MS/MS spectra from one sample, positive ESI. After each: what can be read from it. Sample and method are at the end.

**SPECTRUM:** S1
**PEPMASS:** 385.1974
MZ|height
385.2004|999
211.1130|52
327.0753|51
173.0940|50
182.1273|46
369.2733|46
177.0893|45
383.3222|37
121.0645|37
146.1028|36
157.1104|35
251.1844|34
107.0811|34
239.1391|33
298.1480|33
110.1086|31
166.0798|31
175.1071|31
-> Ion formula C21H30NaO5+; adduct and structure open. This ion alone may not settle the call. Observed at 5.4 min.

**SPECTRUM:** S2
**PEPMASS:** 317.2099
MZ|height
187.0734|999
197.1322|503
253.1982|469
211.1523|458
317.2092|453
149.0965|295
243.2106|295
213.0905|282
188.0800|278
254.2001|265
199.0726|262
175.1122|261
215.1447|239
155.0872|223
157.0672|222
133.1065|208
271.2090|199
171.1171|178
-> Ion formula C20H29O3+; adduct and structure open. A better scan would help confirm this. Observed at 4.7 min.

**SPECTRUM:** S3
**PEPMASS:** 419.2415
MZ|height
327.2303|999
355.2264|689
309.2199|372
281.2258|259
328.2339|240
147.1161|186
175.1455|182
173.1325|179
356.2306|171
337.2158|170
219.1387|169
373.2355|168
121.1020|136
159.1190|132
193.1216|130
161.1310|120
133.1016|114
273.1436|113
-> Fragment formulas: 355.2264 C23H31O3+, 327.2303 C22H31O2+, 309.2199 C22H29O+, 281.2258 C21H29+, 173.1325 C13H17+, 147.1161 C11H15+. Tentatively CC(C)C1=CC23CCC4C(C)(C(=O)O)CCCC4(C)C2CC1C(C(=O)O)C3C(=O)O (C24H34O6, [M+H]+). (p = 0.56). Observed at 5.3 min.
Chance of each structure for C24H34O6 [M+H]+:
- CC(C)C1=CC23CCC4C(C)(C(=O)O)CCCC4(C)C2CC1C(C(=O)O)C3C(=O)O: 56%
- CC(C)C12C=C3C(CC4C(C)(C(=O)O)CCCC4(C)C3CC1)C(C(=O)O)C2C(=O)O: 7%
- CC(C)C1=CC23CCC4C(C)(C(=O)O)CCCC4(C)C2CC1C(OC=O)C3OC=O: 5%
- CC(C)C1=CC23CCC4C(C)(C(=O)O)CCCC4(C)C2CC1C(OC=O)C3C(=O)O: 5%
- none of these: 27%

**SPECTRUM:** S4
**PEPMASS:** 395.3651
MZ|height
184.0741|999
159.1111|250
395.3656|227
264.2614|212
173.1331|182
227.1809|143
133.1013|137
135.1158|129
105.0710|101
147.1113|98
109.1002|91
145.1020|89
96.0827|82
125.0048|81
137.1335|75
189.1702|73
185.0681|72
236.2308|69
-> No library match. Formula candidates: C24H47N2O2+ (score 0.12, explains 66%). Small ions: 147.1113 C6H15N2O2+, 137.1335 C10H17+, 133.1013 C10H13+. Observed at 7.7 min.

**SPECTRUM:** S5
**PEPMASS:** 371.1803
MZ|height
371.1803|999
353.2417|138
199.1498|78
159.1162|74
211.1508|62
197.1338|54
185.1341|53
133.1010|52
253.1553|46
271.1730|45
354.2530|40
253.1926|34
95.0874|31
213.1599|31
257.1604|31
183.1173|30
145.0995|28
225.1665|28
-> Ion formula C20H28NaO5+; adduct and structure open. This ion alone may not settle the call. Observed at 4.6 min.

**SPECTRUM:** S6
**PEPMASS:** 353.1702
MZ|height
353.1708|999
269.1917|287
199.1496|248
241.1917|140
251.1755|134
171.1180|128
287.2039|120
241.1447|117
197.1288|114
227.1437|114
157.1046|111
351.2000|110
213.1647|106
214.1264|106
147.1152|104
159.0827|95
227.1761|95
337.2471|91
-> Ion formula C20H26NaO4+; adduct and structure open. This ion alone may not settle the call. Observed at 4.6 min.

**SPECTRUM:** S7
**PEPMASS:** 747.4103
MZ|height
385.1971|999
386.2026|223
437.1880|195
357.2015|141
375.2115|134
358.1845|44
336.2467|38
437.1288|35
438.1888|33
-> Ion formula probably C42H60NaO10+. (p = 0.52). Observed at 5.4 min.

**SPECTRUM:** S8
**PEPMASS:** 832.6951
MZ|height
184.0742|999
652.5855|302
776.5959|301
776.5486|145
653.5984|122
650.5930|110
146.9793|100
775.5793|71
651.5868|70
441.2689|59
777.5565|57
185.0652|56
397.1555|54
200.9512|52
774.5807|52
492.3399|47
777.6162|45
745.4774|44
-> Tentatively the lipid SM 42:1;O3 (C47H95N2O7P, [M+H]+). The selected precursor is its M+1 isotope peak. (p = 0.68). Observed at 8.4 min.

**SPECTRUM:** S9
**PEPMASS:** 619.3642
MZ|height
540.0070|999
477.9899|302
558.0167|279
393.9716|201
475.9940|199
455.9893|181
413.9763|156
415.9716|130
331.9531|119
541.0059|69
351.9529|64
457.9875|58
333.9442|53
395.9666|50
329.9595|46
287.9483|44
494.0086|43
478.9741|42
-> Ion formula probably C33H54NaO9+. The selected precursor is its M+2 isotope peak. Observed at 6.1 min.

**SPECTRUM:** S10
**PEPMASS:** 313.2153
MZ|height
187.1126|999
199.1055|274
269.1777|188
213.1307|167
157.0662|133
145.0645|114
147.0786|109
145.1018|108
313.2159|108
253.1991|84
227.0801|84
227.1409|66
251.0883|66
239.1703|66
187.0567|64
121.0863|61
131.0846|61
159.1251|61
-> Fragment formulas: 187.1126 C13H15O+, 147.0786 C10H11O+, 145.1018 C11H13+, 145.0645 C10H9O+. Likely formula C21H28O2 ([M+H]+, ion C21H29O2+). (p = 0.76). Observed at 6.0 min.
Chance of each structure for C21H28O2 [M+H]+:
- C=C(O)C1(C)CCCC2(C)c3ccc(C(C)C)cc3C(=O)CC12: 16%
- none of these: 84%

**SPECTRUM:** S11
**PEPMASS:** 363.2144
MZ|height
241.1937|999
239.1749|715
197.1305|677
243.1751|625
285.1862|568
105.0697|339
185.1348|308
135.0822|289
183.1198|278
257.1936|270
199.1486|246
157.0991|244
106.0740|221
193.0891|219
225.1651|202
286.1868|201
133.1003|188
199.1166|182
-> Peaks explained: 285.1862 C19H25O2+, 243.1751 C17H23O+, 241.1937 C18H25+, 197.1305 C15H17+. Likely formula C21H30O5 ([M+H]+, ion C21H31O5+). Observed at 5.3 min.

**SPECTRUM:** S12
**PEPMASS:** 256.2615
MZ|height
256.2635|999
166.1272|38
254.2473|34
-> Ion formula probably C16H34NO+. Possibly formed in the source. Observed at 5.6 min.

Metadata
Source given for the study: animalia
Instrument: maXis
Preparation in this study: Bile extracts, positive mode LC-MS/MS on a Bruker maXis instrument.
Material: bile
Method: positive mode LC-MS/MS, maXis
Study: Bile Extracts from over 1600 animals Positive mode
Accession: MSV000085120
